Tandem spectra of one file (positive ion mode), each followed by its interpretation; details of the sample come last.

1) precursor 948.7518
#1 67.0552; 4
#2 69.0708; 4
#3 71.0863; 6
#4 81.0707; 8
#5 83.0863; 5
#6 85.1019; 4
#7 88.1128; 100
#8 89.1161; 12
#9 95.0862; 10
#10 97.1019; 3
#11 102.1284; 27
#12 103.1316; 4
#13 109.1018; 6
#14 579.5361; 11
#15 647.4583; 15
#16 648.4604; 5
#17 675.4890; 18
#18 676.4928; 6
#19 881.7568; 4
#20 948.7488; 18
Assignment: Small ions: 109.1018 C8H13+, 102.1284 C6H16N+, 95.0862 C7H11+, 88.1128 C5H14N+, 81.0707 C6H9+, 71.0863 C5H11+. Formula: undetermined. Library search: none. It comes off at 16.7 min.

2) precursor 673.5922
#1 67.0551; 30 C5H7+
#2 69.0708; 26 C5H9+
#3 71.0862; 15 C5H11+
#4 79.0551; 22 C6H7+
#5 81.0707; 100 C6H9+
#6 83.0864; 21 C6H11+
#7 91.9326; 16
#8 93.0705; 41 C7H9+
#9 95.0862; 74 C7H11+
#10 97.1019; 18 C7H13+
#11 105.0706; 26 C8H9+
#12 107.0862; 38 C8H11+
#13 109.1017; 45 C8H13+
#14 119.0862; 22 C9H11+
#15 121.1015; 28 C9H13+
#16 123.1171; 19 C9H15+
#17 131.0859; 17 C10H11+
#18 133.1017; 21 C10H13+
#19 135.1172; 30 C10H15+
#20 145.1016; 18 C11H13+
#21 147.1169; 39 C11H15+
#22 149.1331; 21 C11H17+
#23 159.1170; 15 C12H15+
#24 161.1328; 29 C12H17+
#25 305.2493; 14 C20H33O2+
#26 369.3522; 64 C27H45+
#27 385.3117; 17 C26H41O2+
#28 673.5928; 100 C47H77O2+ (precursor)
Assignment: Likely the lipid CE 20:4 (C47H76O2, [M+H]+). Estimated probability 0.84. It comes off at 16.7 min.

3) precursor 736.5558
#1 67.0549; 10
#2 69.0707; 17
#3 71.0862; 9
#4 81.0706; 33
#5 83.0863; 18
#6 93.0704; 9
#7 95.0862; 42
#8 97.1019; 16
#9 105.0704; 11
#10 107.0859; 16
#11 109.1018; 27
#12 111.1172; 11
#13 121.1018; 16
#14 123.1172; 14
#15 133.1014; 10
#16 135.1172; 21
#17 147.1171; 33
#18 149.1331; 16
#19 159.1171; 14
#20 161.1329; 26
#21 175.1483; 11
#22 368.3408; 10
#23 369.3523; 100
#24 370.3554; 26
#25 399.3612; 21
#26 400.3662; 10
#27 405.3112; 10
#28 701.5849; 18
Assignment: Small ions: 149.1331 C11H17+, 121.1018 C9H13+, 111.1172 C8H15+, 109.1018 C8H13+, 107.0859 C8H11+, 105.0704 C8H9+, 97.1019 C7H13+, 95.0862 C7H11+, 93.0704 C7H9+, 83.0863 C6H11+, 81.0706 C6H9+, 71.0862 C5H11+, 69.0707 C5H9+, 67.0549 C5H7+. Formula: undetermined. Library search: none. It comes off at 16.7 min.

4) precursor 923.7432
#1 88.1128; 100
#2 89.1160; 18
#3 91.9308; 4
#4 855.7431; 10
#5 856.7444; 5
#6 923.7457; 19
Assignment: Ion formula probably C57H104KO6+. This ion alone may not settle the call. Some main peaks are unassigned, so the spectrum may be mixed. It comes off at 16.7 min.

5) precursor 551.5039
#1 55.0550; 3 C4H7+
#2 57.0708; 39 C4H9+
#3 67.0551; 13 C5H7+
#4 69.0708; 11 C5H9+
#5 71.0864; 36 C5H11+
#6 79.0546; 1
#7 81.0707; 23 C6H9+
#8 83.0863; 16 C6H11+
#9 85.1019; 22 C6H13+
#10 91.9270; 1
#11 91.9332; 5
#12 95.0862; 27 C7H11+
#13 97.1019; 8 C7H13+
#14 109.1018; 15 C8H13+
#15 111.1170; 2 C8H15+
#16 123.1172; 6 C9H15+
#17 137.1328; 1
#18 239.2371; 7 C16H31O+
#19 551.5046; 100 C35H67O4+ (precursor)
Assignment: Ion formula probably C35H67O4+. It comes off at 16.8 min.

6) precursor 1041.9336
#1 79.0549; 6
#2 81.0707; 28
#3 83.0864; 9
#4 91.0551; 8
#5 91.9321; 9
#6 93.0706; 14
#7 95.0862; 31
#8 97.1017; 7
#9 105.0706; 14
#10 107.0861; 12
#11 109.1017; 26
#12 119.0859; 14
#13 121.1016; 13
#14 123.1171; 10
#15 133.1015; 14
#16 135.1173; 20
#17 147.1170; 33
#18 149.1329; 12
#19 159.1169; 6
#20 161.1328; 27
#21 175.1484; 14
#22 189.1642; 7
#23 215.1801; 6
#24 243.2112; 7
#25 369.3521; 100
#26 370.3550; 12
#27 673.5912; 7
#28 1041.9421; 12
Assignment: Small ions: 109.1017 C8H13+, 107.0861 C8H11+, 105.0706 C8H9+, 97.1017 C7H13+, 95.0862 C7H11+, 93.0706 C7H9+, 91.0551 C7H7+, 83.0864 C6H11+, 81.0707 C6H9+, 79.0549 C6H7+. Formula: undetermined. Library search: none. It comes off at 16.8 min.

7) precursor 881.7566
#1 67.0551; 7 C5H7+
#2 69.0708; 9 C5H9+
#3 71.0863; 5 C5H11+
#4 79.0549; 3 C6H7+
#5 81.0707; 11 C6H9+
#6 83.0863; 9 C6H11+
#7 85.1019; 3 C6H13+
#8 91.9321; 5
#9 93.0705; 3 C7H9+
#10 95.0863; 10 C7H11+
#11 97.1019; 4 C7H13+
#12 97.9682; 1
#13 97.9751; 5
#14 107.0863; 2 C8H11+
#15 109.1016; 5 C8H13+
#16 121.1017; 4 C9H13+
#17 123.1174; 2 C9H15+
#18 135.1171; 4 C10H15+
#19 265.2539; 3
#20 577.5191; 8
#21 578.5272; 3
#22 580.5331; 3
#23 599.5012; 7 C37H68NaO4+
#24 600.5087; 1
#25 603.5370; 5
#26 606.5483; 1
#27 625.5214; 5 C39H70NaO4+
#28 881.7583; 100 C55H102NaO6+ (precursor)
Assignment: Ion C55H102NaO6+, likely [M+Na]+ of C55H102O6; structure open. Class: Glycerolipids. Estimated probability 0.88. It comes off at 16.8 min.

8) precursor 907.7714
#1 67.0552; 7 C5H7+
#2 69.0707; 10 C5H9+
#3 71.0866; 2 C5H11+
#4 74.0973; 17
#5 79.0550; 4 C6H7+
#6 81.0706; 11 C6H9+
#7 83.0863; 7 C6H11+
#8 91.9284; 4
#9 91.9346; 2
#10 93.0706; 5 C7H9+
#11 95.0863; 13 C7H11+
#12 97.1020; 5 C7H13+
#13 100.8657; 5
#14 100.9770; 2
#15 102.1282; 5
#16 107.0861; 3 C8H11+
#17 109.1019; 6 C8H13+
#18 121.1017; 4 C9H13+
#19 123.1172; 4 C9H15+
#20 135.1173; 4 C10H15+
#21 265.2540; 3
#22 603.5342; 10
#23 604.5455; 3
#24 605.5467; 3 C37H74NaO4+
#25 606.5455; 3
#26 625.5197; 8
#27 626.5223; 1
#28 907.7740; 100 C57H104NaO6+ (precursor)
Assignment: Composition C57H104NaO6+; not identified further. Class: Glycerolipids. Estimated probability 0.98. It comes off at 16.8 min.

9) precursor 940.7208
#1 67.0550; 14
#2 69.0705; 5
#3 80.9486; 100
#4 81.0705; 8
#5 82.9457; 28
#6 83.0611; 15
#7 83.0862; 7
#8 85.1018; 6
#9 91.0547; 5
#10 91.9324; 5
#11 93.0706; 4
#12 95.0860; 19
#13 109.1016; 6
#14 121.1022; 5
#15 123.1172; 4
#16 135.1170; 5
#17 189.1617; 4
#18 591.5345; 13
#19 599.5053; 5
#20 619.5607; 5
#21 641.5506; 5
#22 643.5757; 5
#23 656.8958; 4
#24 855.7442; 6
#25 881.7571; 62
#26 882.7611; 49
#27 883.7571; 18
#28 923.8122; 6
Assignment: Small ions: 109.1016 C8H13+, 95.0860 C7H11+, 85.1018 C6H13+, 83.0862 C6H11+, 83.0611 C4H7N2+, 81.0705 C6H9+, 67.0550 C5H7+. Formula: undetermined. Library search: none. It comes off at 16.8 min.

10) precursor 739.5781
#1 57.0707; 7 C4H9+
#2 67.0550; 8 C5H7+
#3 69.0707; 8 C5H9+
#4 71.0862; 7 C5H11+
#5 81.0707; 16 C6H9+
#6 83.0863; 12 C6H11+
#7 91.9280; 5
#8 91.9338; 4
#9 93.0704; 8 C7H9+
#10 95.0862; 29 C7H11+
#11 97.1017; 10 C7H13+
#12 102.1283; 6
#13 105.0704; 7 C8H9+
#14 107.0860; 8 C8H11+
#15 109.1019; 23 C8H13+
#16 119.0860; 9 C9H11+
#17 121.1013; 10 C9H13+
#18 123.1172; 8 C9H15+
#19 133.1016; 7 C10H13+
#20 135.1171; 21 C10H15+
#21 147.1170; 32 C11H15+
#22 149.1328; 7 C11H17+
#23 161.1327; 29 C12H17+
#24 175.1481; 10 C13H19+
#25 215.1794; 9 C16H23+
#26 243.2113; 6 C18H27+
#27 369.3524; 100 C27H45+
#28 370.3553; 32
Assignment: A weak lead: CE 22:4, C49H80O2, [M+K]+. This ion alone may not settle the call. Estimated probability 0.53. It comes off at 16.8 min.

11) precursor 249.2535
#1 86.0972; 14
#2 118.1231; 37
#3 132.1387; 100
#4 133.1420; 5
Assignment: Small ions: 132.1387 C7H18NO+, 118.1231 C6H16NO+. Formula: undetermined. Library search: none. It comes off at 16.9 min.

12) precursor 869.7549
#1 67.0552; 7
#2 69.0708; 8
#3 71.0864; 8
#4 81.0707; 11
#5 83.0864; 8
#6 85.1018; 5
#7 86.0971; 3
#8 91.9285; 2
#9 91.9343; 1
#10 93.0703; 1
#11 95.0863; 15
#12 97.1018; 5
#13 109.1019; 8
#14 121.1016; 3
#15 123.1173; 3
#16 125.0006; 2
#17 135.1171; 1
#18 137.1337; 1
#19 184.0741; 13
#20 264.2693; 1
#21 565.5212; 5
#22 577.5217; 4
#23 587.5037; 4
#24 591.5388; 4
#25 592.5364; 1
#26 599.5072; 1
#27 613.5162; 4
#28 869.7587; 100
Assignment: Small ions: 137.1337 C10H17+, 123.1173 C9H15+, 121.1016 C9H13+, 109.1019 C8H13+, 97.1018 C7H13+, 95.0863 C7H11+, 93.0703 C7H9+, 86.0971 C5H12N+, 85.1018 C6H13+, 83.0864 C6H11+, 81.0707 C6H9+, 71.0864 C5H11+, 69.0708 C5H9+, 67.0552 C5H7+. Formula: undetermined. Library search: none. It comes off at 16.9 min.

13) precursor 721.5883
#1 59.0613; 22
#2 67.0550; 2 C5H7+
#3 69.0707; 2 C5H9+
#4 74.0607; 1
#5 81.0708; 5 C6H9+
#6 83.0862; 2 C6H11+
#7 88.1127; 4
#8 91.9299; 2
#9 93.0705; 2 C7H9+
#10 95.0863; 5 C7H11+
#11 105.0706; 1 C8H9+
#12 107.0859; 1
#13 109.1016; 5 C8H13+
#14 119.0862; 1 C9H11+
#15 121.1019; 2 C9H13+
#16 123.1177; 1
#17 133.1012; 2 C10H13+
#18 135.1171; 3 C10H15+
#19 147.1171; 4 C11H15+
#20 149.1326; 2 C11H17+
#21 159.1176; 1
#22 161.1330; 3 C12H17+
#23 175.1483; 1
#24 184.0741; 2
#25 353.2459; 27 C22H34NaO2+
#26 354.2500; 5
#27 369.3524; 3
#28 721.5908; 100 C49H78NaO2+ (precursor)
Assignment: A weak lead: CE 22:5, C49H78O2, [M+Na]+. Estimated probability 0.51. It comes off at 16.9 min.

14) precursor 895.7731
#1 67.0551; 6 C5H7+
#2 69.0707; 9 C5H9+
#3 71.0863; 6 C5H11+
#4 79.0547; 3 C6H7+
#5 81.0706; 9 C6H9+
#6 83.0863; 6 C6H11+
#7 85.1017; 2 C6H13+
#8 88.1128; 7
#9 91.9277; 3
#10 91.9342; 2
#11 93.0705; 3 C7H9+
#12 95.0862; 11 C7H11+
#13 97.1020; 5 C7H13+
#14 107.0859; 1 C8H11+
#15 109.1018; 5 C8H13+
#16 111.1173; 3 C8H15+
#17 121.1016; 4 C9H13+
#18 123.1173; 1 C9H15+
#19 135.1174; 4 C10H15+
#20 137.1332; 1 C10H17+
#21 264.2704; 2
#22 265.2551; 2 C18H33O+
#23 591.5343; 7
#24 592.5419; 3
#25 603.5361; 3
#26 613.5165; 5 C38H70NaO4+
#27 625.5131; 3
#28 895.7740; 100 C56H104NaO6+ (precursor)
Assignment: Ion formula probably C56H104NaO6+. It comes off at 16.9 min.

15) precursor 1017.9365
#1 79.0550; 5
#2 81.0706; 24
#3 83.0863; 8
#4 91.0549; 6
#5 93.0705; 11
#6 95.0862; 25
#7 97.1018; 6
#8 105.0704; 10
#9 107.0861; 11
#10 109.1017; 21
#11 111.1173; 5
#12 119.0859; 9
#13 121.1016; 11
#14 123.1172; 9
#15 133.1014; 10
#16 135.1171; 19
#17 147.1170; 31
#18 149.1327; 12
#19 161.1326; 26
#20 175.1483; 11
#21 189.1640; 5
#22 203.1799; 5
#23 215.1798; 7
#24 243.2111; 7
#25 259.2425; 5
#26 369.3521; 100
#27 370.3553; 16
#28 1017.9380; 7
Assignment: Small ions: 109.1017 C8H13+, 107.0861 C8H11+, 105.0704 C8H9+, 97.1018 C7H13+, 95.0862 C7H11+, 93.0705 C7H9+, 91.0549 C7H7+, 83.0863 C6H11+, 81.0706 C6H9+, 79.0550 C6H7+. Formula: undetermined. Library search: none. It comes off at 16.9 min.

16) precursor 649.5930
#1 67.0551; 16 C5H7+
#2 69.0707; 13 C5H9+
#3 79.0550; 11 C6H7+
#4 81.0707; 100 C6H9+
#5 83.0862; 12 C6H11+
#6 91.0549; 7 C7H7+
#7 93.0705; 24 C7H9+
#8 95.0862; 42 C7H11+
#9 97.1019; 9 C7H13+
#10 105.0706; 11 C8H9+
#11 107.0861; 24 C8H11+
#12 109.1017; 22 C8H13+
#13 119.0861; 12 C9H11+
#14 121.1016; 18 C9H13+
#15 123.1172; 11 C9H15+
#16 133.1017; 11 C10H13+
#17 135.1172; 17 C10H15+
#18 137.1329; 7 C10H17+
#19 147.1171; 13 C11H15+
#20 149.1327; 12 C11H17+
#21 161.1327; 10 C12H17+
#22 163.1484; 6 C12H19+
#23 175.1484; 7 C13H19+
#24 189.1643; 7 C14H21+
#25 361.3108; 32 C24H41O2+
#26 369.3522; 20 C27H45+
#27 373.3106; 23 C25H41O2+
#28 649.5927; 50 C45H77O2+ (precursor)
Assignment: A weak lead: CE 18:2, C45H76O2, [M+H]+. Estimated probability 0.54. It comes off at 16.9 min.

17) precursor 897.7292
#1 67.0551; 43 C5H7+
#2 69.0706; 28 C5H9+
#3 71.0862; 8 C5H11+
#4 79.0552; 7 C6H7+
#5 81.0706; 63 C6H9+
#6 82.0660; 9
#7 83.0863; 29 C6H11+
#8 85.1020; 8 C6H13+
#9 88.1126; 7
#10 91.9316; 7
#11 93.0706; 8 C7H9+
#12 95.0863; 56 C7H11+
#13 97.1017; 21 C7H13+
#14 107.0860; 11 C8H11+
#15 109.1019; 29 C8H13+
#16 121.1013; 22 C9H13+
#17 123.1172; 10 C9H15+
#18 135.1169; 8 C10H15+
#19 264.2689; 100
#20 265.2744; 11
#21 367.9551; 7
#22 591.5373; 7 C38H71O4+
#23 592.5390; 13
#24 614.5203; 19
#25 614.6277; 8
#26 615.6273; 7 C41H84K+
#27 626.5206; 12
#28 673.5883; 7 C42H82KO3+
Assignment: Composition C55H102KO6+; not identified further. Class: Glycerolipids. This ion alone may not settle the call. Estimated probability 0.94. It comes off at 16.9 min.

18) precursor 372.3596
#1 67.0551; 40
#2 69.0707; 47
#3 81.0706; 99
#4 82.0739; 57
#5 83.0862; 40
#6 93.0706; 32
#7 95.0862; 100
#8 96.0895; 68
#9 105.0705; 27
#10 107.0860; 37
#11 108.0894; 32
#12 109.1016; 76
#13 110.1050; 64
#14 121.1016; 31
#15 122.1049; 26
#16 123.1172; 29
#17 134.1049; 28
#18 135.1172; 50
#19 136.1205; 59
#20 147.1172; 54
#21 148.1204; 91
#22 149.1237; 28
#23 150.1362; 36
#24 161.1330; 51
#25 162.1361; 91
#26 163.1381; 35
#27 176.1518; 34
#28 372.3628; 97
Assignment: Small ions: 121.1016 C9H13+, 109.1016 C8H13+, 107.0860 C8H11+, 105.0705 C8H9+, 95.0862 C7H11+, 93.0706 C7H9+, 83.0862 C6H11+, 81.0706 C6H9+, 69.0707 C5H9+, 67.0551 C5H7+. Formula: undetermined. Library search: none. It comes off at 16.9 min.

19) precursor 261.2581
#1 57.0708; 22 C4H9+
#2 67.0551; 21 C5H7+
#3 69.0707; 27 C5H9+
#4 71.0864; 29 C5H11+
#5 79.0550; 16 C6H7+
#6 81.0706; 55 C6H9+
#7 83.0863; 17 C6H11+
#8 91.9311; 12
#9 93.0706; 38 C7H9+
#10 95.0862; 95 C7H11+
#11 96.0896; 10
#12 97.1019; 15 C7H13+
#13 105.0706; 10 C8H9+
#14 107.0861; 56 C8H11+
#15 109.1018; 58 C8H13+
#16 121.1016; 45 C9H13+
#17 123.1172; 17 C9H15+
#18 135.1172; 56 C10H15+
#19 141.0009; 14
#20 147.1167; 11 C11H15+
#21 148.1203; 14
#22 149.0236; 74
#23 149.1329; 62 C11H17+
#24 159.0113; 84
#25 163.1486; 19 C12H19+ (C7H14 lost)
#26 177.0218; 16
#27 177.1647; 14 C13H21+ (C6H12 lost)
#28 261.2581; 100 C19H33+ (precursor)
Assignment: Ion formula probably C19H33+. Estimated probability 0.76. It comes off at 17.0 min.

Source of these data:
Organism: Homo sapiens
Instrument: Q-Exactive
Preparation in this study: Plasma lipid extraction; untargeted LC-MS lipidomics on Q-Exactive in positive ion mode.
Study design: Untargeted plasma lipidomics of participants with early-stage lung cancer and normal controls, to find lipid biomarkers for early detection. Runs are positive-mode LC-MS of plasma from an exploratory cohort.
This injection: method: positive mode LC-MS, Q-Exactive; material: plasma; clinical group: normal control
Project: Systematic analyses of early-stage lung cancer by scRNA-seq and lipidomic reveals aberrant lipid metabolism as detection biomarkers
